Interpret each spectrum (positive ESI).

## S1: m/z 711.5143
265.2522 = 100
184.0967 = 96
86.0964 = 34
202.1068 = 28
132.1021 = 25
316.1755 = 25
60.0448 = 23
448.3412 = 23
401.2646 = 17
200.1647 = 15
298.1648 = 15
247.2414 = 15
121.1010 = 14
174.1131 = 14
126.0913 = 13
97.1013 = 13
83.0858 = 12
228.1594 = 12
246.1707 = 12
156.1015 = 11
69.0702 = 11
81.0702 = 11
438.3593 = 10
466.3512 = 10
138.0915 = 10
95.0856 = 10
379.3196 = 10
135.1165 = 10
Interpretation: Tentative formulas, best first: C39H71N2O9+ 0.58. If C39H71N2O9+: fragment formulas: 466.3512 C27H48NO5+, 448.3412 C27H46NO4+, 401.2646 C20H37N2O6+, 379.3196 C24H43O3+, 316.1755 C15H26NO6+, 298.1648 C15H24NO5+, 265.2522 C18H33O+, 247.2414 C18H31+, 246.1707 C12H24NO4+, 228.1594 C12H22NO3+, 202.1068 C9H16NO4+, 200.1647 C11H22NO2+, 184.0967 C9H14NO3+, 174.1131 C8H16NO3+, 156.1015 C8H14NO2+, 138.0915 C8H12NO+, 135.1165 C10H15+, 132.1021 C6H14NO2+, 126.0913 C7H12NO+, 97.1013 C7H13+, 95.0856 C7H11+, 86.0964 C5H12N+, 83.0858 C6H11+, 81.0702 C6H9+, 69.0702 C5H9+, 60.0448 C2H6NO+. Observed at 9.3 min.

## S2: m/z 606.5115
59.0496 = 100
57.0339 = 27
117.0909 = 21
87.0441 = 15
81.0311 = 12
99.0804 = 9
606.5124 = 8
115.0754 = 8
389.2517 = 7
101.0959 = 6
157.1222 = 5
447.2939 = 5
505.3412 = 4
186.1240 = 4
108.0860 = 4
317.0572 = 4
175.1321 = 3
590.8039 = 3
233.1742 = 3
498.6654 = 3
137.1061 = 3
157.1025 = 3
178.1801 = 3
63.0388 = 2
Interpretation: Small ions: 157.1222 C9H17O2+, 117.0909 C6H13O2+, 115.0754 C6H11O2+, 101.0959 C6H13O+, 99.0804 C6H11O+, 87.0441 C4H7O2+, 59.0496 C3H7O+, 57.0339 C3H5O+. Observed at 10.2 min.

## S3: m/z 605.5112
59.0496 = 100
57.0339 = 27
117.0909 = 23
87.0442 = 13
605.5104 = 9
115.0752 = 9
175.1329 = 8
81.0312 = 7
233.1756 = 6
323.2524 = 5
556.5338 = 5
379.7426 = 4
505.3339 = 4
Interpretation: Small ions: 117.0909 C6H13O2+, 115.0752 C6H11O2+, 87.0442 C4H7O2+, 59.0496 C3H7O+, 57.0339 C3H5O+. Tentative formulas, best first: C36H70NaO5+ 0.30. Observed at 10.2 min.

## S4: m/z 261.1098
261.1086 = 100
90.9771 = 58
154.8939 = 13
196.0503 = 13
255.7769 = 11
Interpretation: Ion formula probably C13H18NaO4+. Observed at 11.9 min.

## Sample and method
Source given for the study: environmental samples
Instrument: Q Exactive
Method: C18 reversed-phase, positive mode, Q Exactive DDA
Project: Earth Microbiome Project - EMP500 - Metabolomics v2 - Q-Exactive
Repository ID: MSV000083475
